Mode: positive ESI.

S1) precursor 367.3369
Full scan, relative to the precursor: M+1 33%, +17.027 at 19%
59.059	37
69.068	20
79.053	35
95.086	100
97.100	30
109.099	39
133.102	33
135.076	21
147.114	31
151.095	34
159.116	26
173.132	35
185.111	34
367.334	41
[M+H-2H2O]+ of C27H46O2; a weak lead is cholest-5-ene-3beta,24-diol, CC(C)C(O)CCC(C)C1CCC2C3CC=C4CC(O)CCC4(C)C3CCC12C or something close to it. Retention 270 s. CE 20.

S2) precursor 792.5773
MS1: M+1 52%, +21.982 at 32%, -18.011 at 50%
59.061	14
60.067	4
86.096	5	C5H12N+
184.073	100	C5H15NO4P+
185.077	6
201.111	4
365.264	4
482.909	4
581.877	4
756.507	4
774.566	15	C42H81NO9P+ (loss of H2O)
792.574	78	precursor
Tentatively the lipid PC 34:1;O2 (C42H82NO10P, [M+H]+). A better scan would help confirm this. (p = 0.53). Retention 266 s. CE 20.

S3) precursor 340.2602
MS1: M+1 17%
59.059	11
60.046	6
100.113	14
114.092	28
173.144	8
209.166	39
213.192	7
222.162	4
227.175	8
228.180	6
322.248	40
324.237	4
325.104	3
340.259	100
Tentative composition C18H34N3O3+. This spectrum alone may not be enough to confirm it. Retention 277 s. CE 20.

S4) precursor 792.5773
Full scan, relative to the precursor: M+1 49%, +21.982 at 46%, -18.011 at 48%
59.060	24
71.087	4
109.102	4
184.074	100	C5H15NO4P+
339.289	5	C21H39O3+
355.283	5	C21H39O4+
397.246	7
553.484	7	C34H65O5+
589.478	4
595.485	4
638.026	4
716.516	4
774.568	14
792.572	75	precursor
Tentatively the lipid PC 34:1;O2 (C42H82NO10P, [M+H]+). (p = 0.57). Retention 271 s. CE 20.

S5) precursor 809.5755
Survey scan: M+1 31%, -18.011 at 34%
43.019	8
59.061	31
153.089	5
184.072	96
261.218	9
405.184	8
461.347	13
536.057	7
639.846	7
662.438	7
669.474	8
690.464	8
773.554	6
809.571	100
Tentative composition C42H83NO11P+. The selected precursor is its M+1 isotope peak. (p = 0.69). Retention 251 s. CE 20.

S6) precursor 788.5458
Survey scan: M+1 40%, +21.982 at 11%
85.102	2
155.010	2	C3H8O5P+
177.113	2
184.073	57	C5H15NO4P+
770.533	4	C42H77NO9P+ (loss of H2O)
772.878	4
788.542	100	precursor
Tentative composition C42H79NO10P+. Class: Glycerophospholipids. (p = 0.74). Retention 259 s. CE 20.

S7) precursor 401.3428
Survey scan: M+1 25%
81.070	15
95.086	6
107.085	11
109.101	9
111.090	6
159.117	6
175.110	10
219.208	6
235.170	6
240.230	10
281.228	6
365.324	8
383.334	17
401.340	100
Composition C27H45O2+; not identified further. Retention 272 s. CE 20.

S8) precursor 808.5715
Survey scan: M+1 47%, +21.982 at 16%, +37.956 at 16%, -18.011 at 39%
59.061	9
86.096	4
184.073	100	C5H15NO4P+
309.281	4
341.304	6	C21H41O3+
671.391	5
772.542	4
773.554	4
774.571	3
790.551	7
791.544	3
808.568	75	precursor
[M+H]+ of C42H82NO11P; a weak lead is CCCCCCCCCCCCCCCC(=O)OCC(COP(=O)([O-])OCC[N+](C)(C)C)OC(=O)CCCCCCCC1OOC(CCCCCCCC)O1 or something close to it. (p = 0.51). Retention 252 s. CE 20.

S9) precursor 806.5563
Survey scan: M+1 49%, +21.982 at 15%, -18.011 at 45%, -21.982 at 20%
59.062	6
125.095	5	C8H13O+
184.072	100	C5H15NO4P+
336.195	6	C22H26NO2+
660.421	30	C34H63NO9P+
661.431	5
689.426	4
702.466	5
748.552	6
786.732	5
788.543	22	C42H79NO10P+ (loss of H2O)
788.574	12
789.546	7
806.554	61	precursor
Tentative composition C42H81NO11P+. Another ion of the same compound would help confirm this. (p = 0.79). Retention 278 s. CE 20.

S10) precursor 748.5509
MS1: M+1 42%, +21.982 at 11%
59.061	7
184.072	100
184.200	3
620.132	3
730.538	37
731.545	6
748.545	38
Precursor loses H2O to 730.538. Small ions: 59.061 C2H7N2+. Formula: undetermined. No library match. Retention 277 s. CE 20.

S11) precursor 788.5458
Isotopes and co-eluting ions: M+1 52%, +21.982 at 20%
59.061	20
86.095	6
130.057	6
153.093	5
184.073	72	C5H15NO4P+
204.104	7
425.329	4
478.321	4
502.421	4
641.001	7
688.450	6
695.289	4
770.521	5
788.543	100	precursor
Tentative composition C42H79NO10P+. Class: Glycerophospholipids. (p = 0.70). Retention 251 s. CE 20.

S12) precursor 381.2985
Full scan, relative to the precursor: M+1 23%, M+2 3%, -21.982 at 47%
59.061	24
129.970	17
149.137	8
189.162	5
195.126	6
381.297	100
Composition C21H42NaO4+; not identified further. Another ion of the same compound would help confirm this. Retention 263 s. CE 20.

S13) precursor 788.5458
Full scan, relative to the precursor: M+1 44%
44.049	5	C2H6N+
59.060	12
86.099	3
93.070	7	C7H9+
125.106	3
184.073	80	C5H15NO4P+
379.241	5	C29H31+
381.302	5
451.336	4
499.332	4
651.686	9
676.535	4
770.540	5
788.544	100	precursor
Tentative composition C42H79NO10P+. (p = 0.70). Retention 267 s. CE 20.

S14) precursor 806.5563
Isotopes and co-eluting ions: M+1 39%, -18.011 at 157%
59.059	11
76.999	11
95.086	17	C7H11+
139.073	4
166.062	13	C5H13NO3P+
184.072	100	C9H12O4+•
308.160	9
508.447	4	C28H63NO4P+
537.249	4
688.457	9	C36H67NO9P+
770.541	3
788.544	11	C42H79NO10P+ (loss of H2O)
790.810	4
806.552	77	precursor
Tentative composition C42H81NO11P+. (p = 0.53). Retention 256 s. CE 20.

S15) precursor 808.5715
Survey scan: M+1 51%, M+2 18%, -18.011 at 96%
69.068	12
71.072	4
184.073	91	C5H15NO4P+
184.200	4
224.103	6
615.854	5
636.417	4
722.502	6
748.288	4
756.556	4
757.684	7
774.560	4
790.563	9
808.569	100	precursor
C42H83NO11P+; most likely C42H82NO11P as [M+H]+. No structure assigned. (p = 0.70). Retention 247 s. CE 20.
Possible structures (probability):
CCCCCCCCCCCCCCCC(=O)OCC(COP(=O)([O-])OCC[N+](C)(C)C)OC(=O)CCCCCCCC1OOC(CCCCCCCC)O1 as [M+H]+ (0.39)
CCCCCCCCCCCCCCCC(=O)OCC(COP(=O)(O)OCC[N+](C)(C)C)OC(=O)CCCCCCCC1OOOC1CCCCCCCC as [M]+ (0.05)
CCCCCCCCCCCCCCCC(=O)OCC(COP(=O)(O)OCCN(C)CC)OC(=O)CCCCCCCC1OOC(CCCCCCCC)O1 as [M+H]+ (0.03)
none of these (0.53)

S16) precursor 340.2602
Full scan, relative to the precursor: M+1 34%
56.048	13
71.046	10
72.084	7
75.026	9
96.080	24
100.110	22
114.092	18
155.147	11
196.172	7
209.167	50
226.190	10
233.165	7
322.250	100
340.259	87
Tentative composition C18H34N3O3+. This spectrum alone may not be enough to confirm it. Retention 250 s. CE 20.

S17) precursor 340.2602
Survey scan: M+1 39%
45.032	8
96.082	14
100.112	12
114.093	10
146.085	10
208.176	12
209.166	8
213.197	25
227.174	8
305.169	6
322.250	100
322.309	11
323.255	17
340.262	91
Tentative formulas, best first: C18H34N3O3+ (31% of fragment height). The first would be C18H33N3O3 as [M+H]+. Under C18H34N3O3+: fragments: 322.250 C18H32N3O2+, 213.197 C12H25N2O+, 209.166 C12H21N2O+, 100.112 C6H14N+, 96.082 C6H10N+. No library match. Retention 246 s. CE 20.

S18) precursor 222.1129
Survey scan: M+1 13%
43.042	7
44.058	9
58.066	100
59.072	7
91.055	29	C7H7+
107.050	13	C7H7O+
118.042	38	C8H6O+•
119.049	74	C8H7O+
135.044	78	C8H7O2+ (loss of C4H9NO)
163.038	9	C9H7O3+ (loss of C3H9N)
178.122	12	C11H16NO+ (loss of CO2)
179.069	11
194.117	4
222.113	29	precursor
Composition C12H16NO3+; not identified further. (p = 1.00). Retention 276 s. CE 20.

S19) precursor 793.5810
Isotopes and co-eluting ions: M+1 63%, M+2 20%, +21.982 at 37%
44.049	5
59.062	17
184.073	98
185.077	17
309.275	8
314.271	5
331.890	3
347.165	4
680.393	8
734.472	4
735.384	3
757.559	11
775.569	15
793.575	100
Likely the lipid PC 34:1;O2 (C42H82NO10P, [M+H]+). The selected precursor is its M+1 isotope peak. (p = 0.74). Retention 258 s. CE 20.

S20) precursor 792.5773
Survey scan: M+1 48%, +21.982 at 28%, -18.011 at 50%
59.061	10
184.073	91	C5H15NO4P+
313.274	9	C19H37O3+
570.176	6
704.392	4
714.495	3
733.367	4
774.560	9
775.547	5	C42H80O10P+ (loss of NH3)
783.534	3
792.574	100	precursor
Tentatively the lipid PC 34:1;O2 (C42H82NO10P, [M+H]+). (p = 0.57). Retention 276 s. CE 20.

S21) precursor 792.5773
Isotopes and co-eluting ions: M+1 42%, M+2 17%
59.059	10
64.976	7
80.953	7
86.094	7
184.073	100	C5H15NO4P+
271.199	4
310.309	8	C20H40NO+
310.983	4
559.815	8
615.493	6
774.564	24	C42H81NO9P+ (loss of H2O)
775.564	7
784.549	6
792.572	73	precursor
Tentatively the lipid PC 34:1;O2 (C42H82NO10P, [M+H]+). (p = 0.57). Retention 252 s. CE 20.

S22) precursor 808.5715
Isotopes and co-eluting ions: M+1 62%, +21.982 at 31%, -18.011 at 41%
59.060	13
86.096	4	C5H12N+
184.074	63	C5H15NO4P+
185.077	4
190.940	4
339.283	3
480.308	4	C23H47NO7P+
481.306	3
550.774	5
623.515	3	C38H72O4P+
754.347	4
772.544	7
790.562	15	C42H81NO10P+ (loss of H2O)
808.567	100	precursor
Tentative composition C42H83NO11P+. Class: Glycerophospholipids. (p = 0.78). Retention 243 s. CE 20.
Possible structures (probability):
CCCCCCCCCCCCCCCC(=O)OCC(COP(=O)([O-])OCC[N+](C)(C)C)OC(=O)CCCCCCCC1OOC(CCCCCCCC)O1 as [M+H]+ (0.19)
CCCCCCCCCCCCCCCC(=O)OCC(COP(=O)(O)OCC[N+](C)(C)C)OC(=O)CCCCCCCC1OOOC1CCCCCCCC as [M]+ (0.04)
none of these (0.77)

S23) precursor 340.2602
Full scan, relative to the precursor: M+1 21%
69.071	7	C5H9+
96.081	15	C6H10N+
100.113	14	C6H14N+
114.091	25	C6H12NO+
150.101	6
170.998	10
209.165	18	C12H21N2O+
213.197	29
222.160	7	C12H20N3O+
227.174	17
266.283	17
308.268	7
322.249	100	C18H32N3O2+ (loss of H2O)
340.258	67	precursor
C18H34N3O3+; most likely C18H33N3O3 as [M+H]+. No structure assigned. (p = 0.81). Retention 269 s. CE 20.
Possible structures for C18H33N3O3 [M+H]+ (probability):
O=C1CCCCCNC(=O)CCCCCNC(=O)CCCCCN1 (0.20)
O=C1CCCCCNC(=O)CCCCC(=O)NCCCCCCN1 (in silico) (0.15)
none of these (0.65)

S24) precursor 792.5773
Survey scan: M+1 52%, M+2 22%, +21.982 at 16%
59.061	9
163.075	3
184.072	84	C5H15NO4P+
186.076	3
496.338	4	C24H51NO7P+
719.277	4
756.551	7	C42H79NO8P+ (loss of 2 H2O)
757.558	3
758.563	3
760.460	4
774.564	15	C42H81NO9P+ (loss of H2O)
775.567	8
792.573	100	precursor
Likely the lipid PC 34:1;O2 (C42H82NO10P, [M+H]+). (p = 0.76). Retention 260 s. CE 20.

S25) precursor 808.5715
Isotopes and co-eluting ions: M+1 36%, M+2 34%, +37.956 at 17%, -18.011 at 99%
59.061	5
87.044	6	C4H7O2+
184.072	100	C5H15NO4P+
223.101	8
224.104	5	C8H19NO4P+
437.201	6
512.916	5
518.323	4	C26H49NO7P+
590.369	9
617.520	4
662.432	12
663.440	4
695.463	5	C39H68O8P+
808.570	71	precursor
Tentative composition C42H83NO11P+. Class: Glycerophospholipids. (p = 0.65). Retention 272 s. CE 20.
Possible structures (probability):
CCCCCCCCCCCCCCCC(=O)OCC(COP(=O)([O-])OCC[N+](C)(C)C)OC(=O)CCCCCCCC1OOC(CCCCCCCC)O1 as [M+H]+ (0.39)
CCCCCCCCCCCCCCCC(=O)OCC(COP(=O)(O)OCC[N+](C)(C)C)OC(=O)CCCCCCCC1OOOC1CCCCCCCC as [M]+ (0.05)
none of these (0.56)

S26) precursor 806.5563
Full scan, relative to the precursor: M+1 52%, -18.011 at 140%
59.061	17
184.073	100	C5H15NO4P+
336.190	5
608.392	9	C30H59NO9P+
608.423	4
635.382	6
647.495	6
660.422	33	C34H63NO9P+
730.537	17	C40H77NO8P+ (loss of C2H4O3)
770.530	4	C42H77NO9P+ (loss of 2 H2O)
771.539	4
788.544	28	C42H79NO10P+ (loss of H2O)
789.539	6
806.552	72	precursor
Tentative composition C42H81NO11P+. Another ion of the same compound would help confirm this. (p = 0.87). Retention 274 s. CE 20.

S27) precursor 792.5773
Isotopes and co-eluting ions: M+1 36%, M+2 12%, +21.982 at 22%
44.051	6
80.972	7
81.070	5	C6H9+
184.073	99	C5H15NO4P+
185.076	9
608.492	5
628.871	6
713.394	7
756.555	11	C42H79NO8P+ (loss of 2 H2O)
757.555	6
758.568	8
774.562	37	C42H81NO9P+ (loss of H2O)
775.568	6
792.571	100	precursor
Likely the lipid PC 34:1;O2 (C42H82NO10P, [M+H]+). (p = 0.76). Retention 244 s. CE 20.

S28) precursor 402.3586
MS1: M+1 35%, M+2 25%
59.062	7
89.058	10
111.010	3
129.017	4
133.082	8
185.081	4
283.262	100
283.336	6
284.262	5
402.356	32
Tentative formulas, best first: C23H48NO4+ (38% of fragment height). Under C23H48NO4+: assigned ions: 283.336 C20H43+, 283.262 C18H35O2+. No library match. Retention 247 s. CE 20.

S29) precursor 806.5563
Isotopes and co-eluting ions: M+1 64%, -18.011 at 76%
59.062	5
98.985	5	H4O4P+
126.088	5
184.073	100	C5H15NO4P+
192.138	5	C12H18NO+
308.159	19
336.192	9
557.357	5
660.421	5	C34H63NO9P+
692.460	6
770.523	5
788.541	29	C42H79NO10P+ (loss of H2O)
789.551	7
806.553	69	precursor
Tentative composition C42H81NO11P+. Another ion of the same compound would help confirm this. (p = 0.72). Retention 269 s. CE 20.

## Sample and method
Species named by the depositors: Mesocricetus auratus
Acquired on: Agilent 6545 QTOF
Study design: Untargeted lipidomics of Syrian hamster brain across hibernation stages: torpor, arousal and euthermic control. The study uses iterative MS/MS to annotate brain lipids and re-identify a methylated lysophosphatidic acid that increases in torpor.
Run details: chromatography: Reversed phase; Agilent InfinityLab Poroshell 120 EC-C18 (100 x 3mm,2.7um); material: Brain
Study: Advanced Lipidomics Using UHPLC-ESI-QTOF-MS/MS Reveals Novel Lipids in Hibernating Syrian Hamsters
Accession: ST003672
